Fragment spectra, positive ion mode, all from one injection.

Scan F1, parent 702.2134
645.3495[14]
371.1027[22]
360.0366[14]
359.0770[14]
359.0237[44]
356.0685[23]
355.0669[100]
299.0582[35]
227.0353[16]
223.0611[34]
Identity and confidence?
Likely siloxane background ion. This scan alone may not settle the call. Estimated probability 0.93. Observed at 9.4 min.

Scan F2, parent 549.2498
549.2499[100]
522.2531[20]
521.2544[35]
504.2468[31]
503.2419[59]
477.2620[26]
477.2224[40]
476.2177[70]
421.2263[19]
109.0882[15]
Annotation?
Precursor loses CO to 521.2544. Observed at 8.3 min.

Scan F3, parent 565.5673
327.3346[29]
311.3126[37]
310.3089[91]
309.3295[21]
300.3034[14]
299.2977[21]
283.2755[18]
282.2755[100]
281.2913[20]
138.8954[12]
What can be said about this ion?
The ion is C36H73N2O2+. This scan alone may not settle the call. Some main peaks are unassigned, so the spectrum may be mixed. Observed at 10.5 min.

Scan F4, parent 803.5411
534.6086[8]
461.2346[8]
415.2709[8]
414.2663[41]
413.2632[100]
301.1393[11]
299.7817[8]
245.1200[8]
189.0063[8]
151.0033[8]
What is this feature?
The ion is C48H76NaO8+. Observed at 9.0 min.

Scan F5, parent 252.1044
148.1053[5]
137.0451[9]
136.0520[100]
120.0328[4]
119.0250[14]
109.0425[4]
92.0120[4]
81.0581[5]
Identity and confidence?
Formula candidates: C13H18NO2S+ (45% of fragment height). Observed at 0.5 min.

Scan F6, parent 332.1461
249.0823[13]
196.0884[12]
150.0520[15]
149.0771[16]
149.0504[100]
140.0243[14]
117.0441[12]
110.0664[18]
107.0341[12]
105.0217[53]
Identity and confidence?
Fragments with one fitting formula: 117.0441 C7H5N2+. Observed at 2.5 min.

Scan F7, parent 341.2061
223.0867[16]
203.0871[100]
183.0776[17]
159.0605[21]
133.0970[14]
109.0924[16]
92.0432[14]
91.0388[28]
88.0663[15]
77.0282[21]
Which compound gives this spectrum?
Fragments with one fitting formula: 133.0970 C5H13N2O2+, 91.0388 C3H7O3+. Observed at 6.2 min.

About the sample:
Study organism: Porites
Instrument: maXis
Run details: method: maXis QTOF
Data set: Coral Interface Metabolomics
